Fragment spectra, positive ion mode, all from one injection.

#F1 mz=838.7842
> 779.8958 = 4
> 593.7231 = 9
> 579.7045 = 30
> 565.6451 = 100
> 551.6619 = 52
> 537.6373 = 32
Best ion formula, uncertain: C52H104NO6+. RT = 4294 s

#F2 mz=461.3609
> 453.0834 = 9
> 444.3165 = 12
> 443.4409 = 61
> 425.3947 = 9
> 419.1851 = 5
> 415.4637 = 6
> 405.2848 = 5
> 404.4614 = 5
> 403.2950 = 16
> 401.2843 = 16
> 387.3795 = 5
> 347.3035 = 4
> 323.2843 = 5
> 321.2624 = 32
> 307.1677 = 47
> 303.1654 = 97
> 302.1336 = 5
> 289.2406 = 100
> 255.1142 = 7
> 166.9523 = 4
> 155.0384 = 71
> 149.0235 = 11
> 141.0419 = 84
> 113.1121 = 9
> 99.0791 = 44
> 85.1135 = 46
Ion formula C29H49O4+; adduct and structure open. A better scan would help confirm this. Some main peaks are unassigned, so the spectrum may be mixed. RT = 4295 s

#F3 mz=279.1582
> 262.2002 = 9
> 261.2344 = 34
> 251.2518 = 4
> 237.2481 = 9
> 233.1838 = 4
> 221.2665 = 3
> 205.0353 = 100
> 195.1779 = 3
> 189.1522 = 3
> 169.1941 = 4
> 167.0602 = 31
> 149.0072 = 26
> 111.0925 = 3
Ion formula C16H23O4+; adduct and structure open. A better scan would help confirm this. Some main peaks are unassigned, so the spectrum may be mixed. RT = 4303 s

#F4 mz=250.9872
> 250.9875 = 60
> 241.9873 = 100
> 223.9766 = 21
Likely inorganic or metal-containing ion. RT = 4303 s

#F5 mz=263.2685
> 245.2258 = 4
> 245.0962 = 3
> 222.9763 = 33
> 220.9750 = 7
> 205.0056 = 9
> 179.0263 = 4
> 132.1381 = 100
Best ion formula, uncertain: C14H35N2O2+. RT = 4312 s.
Fragment ions: 132.1381 = C7H18NO+

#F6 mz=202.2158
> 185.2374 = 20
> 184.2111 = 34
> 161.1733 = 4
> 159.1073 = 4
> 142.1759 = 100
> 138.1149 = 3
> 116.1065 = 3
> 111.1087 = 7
Best ion formula, uncertain: C12H28NO+. Some main peaks are unassigned, so the spectrum may be mixed. RT = 4318 s

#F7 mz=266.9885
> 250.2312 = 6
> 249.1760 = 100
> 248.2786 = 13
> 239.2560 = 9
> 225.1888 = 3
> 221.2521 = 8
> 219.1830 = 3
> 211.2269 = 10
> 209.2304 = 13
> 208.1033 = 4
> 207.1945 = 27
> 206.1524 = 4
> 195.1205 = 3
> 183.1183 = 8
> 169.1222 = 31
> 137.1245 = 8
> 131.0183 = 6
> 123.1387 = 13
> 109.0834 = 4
Likely inorganic or metal-containing ion. A better scan would help confirm this. RT = 4320 s

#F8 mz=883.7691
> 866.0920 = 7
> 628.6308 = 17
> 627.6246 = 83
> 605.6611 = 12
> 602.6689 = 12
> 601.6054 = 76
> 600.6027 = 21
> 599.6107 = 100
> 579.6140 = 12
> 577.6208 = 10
C55H104NaO6+; most likely C55H104O6 as [M+Na]+. No structure assigned. A better scan would help confirm this. RT = 4321 s.
Fragment ions: 627.6246 = C40H83O4+; 605.6611 = C42H85O+

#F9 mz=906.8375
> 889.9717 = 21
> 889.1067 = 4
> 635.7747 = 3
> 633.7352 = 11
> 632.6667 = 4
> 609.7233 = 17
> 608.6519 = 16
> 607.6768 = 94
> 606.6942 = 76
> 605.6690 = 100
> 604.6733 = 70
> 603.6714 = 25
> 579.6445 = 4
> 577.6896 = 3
Best ion formula, uncertain: C57H110NO6+. The selected precursor is its M+2 isotope peak. RT = 4322 s

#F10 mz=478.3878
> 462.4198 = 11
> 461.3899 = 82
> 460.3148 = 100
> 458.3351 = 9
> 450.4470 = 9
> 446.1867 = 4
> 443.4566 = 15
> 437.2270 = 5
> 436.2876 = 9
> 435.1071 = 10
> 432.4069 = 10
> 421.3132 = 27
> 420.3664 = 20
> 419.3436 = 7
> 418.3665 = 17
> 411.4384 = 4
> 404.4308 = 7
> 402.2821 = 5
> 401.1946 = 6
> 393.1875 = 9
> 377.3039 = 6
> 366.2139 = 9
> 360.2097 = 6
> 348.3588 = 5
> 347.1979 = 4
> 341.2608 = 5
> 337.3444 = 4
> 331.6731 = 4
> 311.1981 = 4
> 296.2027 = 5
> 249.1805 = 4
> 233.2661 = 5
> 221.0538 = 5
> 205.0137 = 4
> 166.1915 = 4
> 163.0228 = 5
Best ion formula, uncertain: C29H52NO4+. Some main peaks are unassigned, so the spectrum may be mixed. RT = 4326 s

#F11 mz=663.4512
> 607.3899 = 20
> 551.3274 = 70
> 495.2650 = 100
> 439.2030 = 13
Likely Tris(2,4-di-tert-butylphenyl)phosphate, CC(C)(C)c1ccc(OP(=O)(Oc2ccc(C(C)(C)C)cc2C(C)(C)C)Oc2ccc(C(C)(C)C)cc2C(C)(C)C)c(C(C)(C)C)c1 (C42H63O4P, [M+H]+). RT = 4354 s.
Chance of each structure for C42H63O4P [M+H]+: 0.80 Tris(2,4-di-tert-butylphenyl)phosphate, CC(C)(C)c1ccc(OP(=O)(Oc2ccc(C(C)(C)C)cc2C(C)(C)C)Oc2ccc(C(C)(C)C)cc2C(C)(C)C)c(C(C)(C)C)c1; 0.04 tris(3,5-ditert-butylphenyl) phosphate, CC(C)(C)c1cc(OP(=O)(Oc2cc(C(C)(C)C)cc(C(C)(C)C)c2)Oc2cc(C(C)(C)C)cc(C(C)(C)C)c2)cc(C(C)(C)C)c1; 0.16 other
Fragment ions: 607.3899 = C38H56O4P+; 551.3274 = C34H48O4P+; 495.2650 = C30H40O4P+; 439.2030 = C26H32O4P+

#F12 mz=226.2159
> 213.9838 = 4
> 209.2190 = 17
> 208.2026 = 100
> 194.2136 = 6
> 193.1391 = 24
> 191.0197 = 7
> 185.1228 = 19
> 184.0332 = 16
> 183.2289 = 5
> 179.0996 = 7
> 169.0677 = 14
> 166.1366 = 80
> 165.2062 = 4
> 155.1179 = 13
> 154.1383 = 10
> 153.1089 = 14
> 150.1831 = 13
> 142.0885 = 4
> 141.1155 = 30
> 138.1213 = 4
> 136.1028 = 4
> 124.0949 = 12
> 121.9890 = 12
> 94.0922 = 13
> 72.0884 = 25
Best ion formula, uncertain: C14H28NO+. RT = 4357 s

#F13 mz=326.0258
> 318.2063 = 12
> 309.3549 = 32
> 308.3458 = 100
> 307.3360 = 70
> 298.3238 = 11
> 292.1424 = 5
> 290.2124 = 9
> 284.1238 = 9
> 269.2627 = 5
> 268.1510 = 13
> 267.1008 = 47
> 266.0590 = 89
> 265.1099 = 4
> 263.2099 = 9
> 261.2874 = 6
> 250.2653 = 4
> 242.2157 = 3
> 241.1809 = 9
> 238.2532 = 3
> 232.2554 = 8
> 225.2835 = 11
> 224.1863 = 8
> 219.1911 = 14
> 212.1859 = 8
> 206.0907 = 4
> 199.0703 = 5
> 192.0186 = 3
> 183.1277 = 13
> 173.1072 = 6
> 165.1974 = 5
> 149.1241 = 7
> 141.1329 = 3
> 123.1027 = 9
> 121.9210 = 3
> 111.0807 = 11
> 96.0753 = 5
Small ions: 111.0807 C7H11O+. RT = 4366 s

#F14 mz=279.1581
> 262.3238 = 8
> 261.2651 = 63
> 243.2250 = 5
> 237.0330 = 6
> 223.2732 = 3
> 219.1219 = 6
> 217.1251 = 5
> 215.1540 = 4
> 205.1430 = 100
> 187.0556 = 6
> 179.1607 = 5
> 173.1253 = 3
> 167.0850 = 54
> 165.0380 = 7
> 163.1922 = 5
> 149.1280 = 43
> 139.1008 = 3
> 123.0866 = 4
Ion formula C16H23O4+; adduct and structure open. RT = 4367 s

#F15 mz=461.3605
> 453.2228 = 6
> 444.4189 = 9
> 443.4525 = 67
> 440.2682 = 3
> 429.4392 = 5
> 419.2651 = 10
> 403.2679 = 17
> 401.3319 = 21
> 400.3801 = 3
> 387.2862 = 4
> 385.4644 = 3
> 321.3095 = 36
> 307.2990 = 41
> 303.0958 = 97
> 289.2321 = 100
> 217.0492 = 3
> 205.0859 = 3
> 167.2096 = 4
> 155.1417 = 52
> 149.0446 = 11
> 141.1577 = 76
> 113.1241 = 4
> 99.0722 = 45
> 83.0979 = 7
Ion formula C29H49O4+; adduct and structure open. A better scan would help confirm this. Some main peaks are unassigned, so the spectrum may be mixed. RT = 4373 s

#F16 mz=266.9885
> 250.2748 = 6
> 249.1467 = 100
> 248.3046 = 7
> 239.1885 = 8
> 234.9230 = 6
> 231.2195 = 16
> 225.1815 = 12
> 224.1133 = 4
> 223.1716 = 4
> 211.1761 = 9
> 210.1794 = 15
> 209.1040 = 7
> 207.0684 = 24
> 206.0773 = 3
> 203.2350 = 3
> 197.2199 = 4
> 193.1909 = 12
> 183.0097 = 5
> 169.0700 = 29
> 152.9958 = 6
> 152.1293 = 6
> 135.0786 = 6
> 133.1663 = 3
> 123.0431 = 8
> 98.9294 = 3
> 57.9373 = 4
Likely inorganic or metal-containing ion. A better scan would help confirm this. RT = 4380 s

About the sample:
Organism: Papio anubis
Instrument: LTQ Orbitrap Velos (Thermo Scientific)
Study design: Study of how moderate maternal nutrient restriction causing intrauterine growth restriction affects fetal baboon cardiac tissue. Lipidomics of fetal heart tissue was done, with fetuses from control-fed or 70% diet-restricted mothers.
Sample: material: fetal cardiac tissue
Data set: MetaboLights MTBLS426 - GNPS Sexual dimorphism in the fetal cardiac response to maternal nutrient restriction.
Keywords: Papio anubis
MassIVE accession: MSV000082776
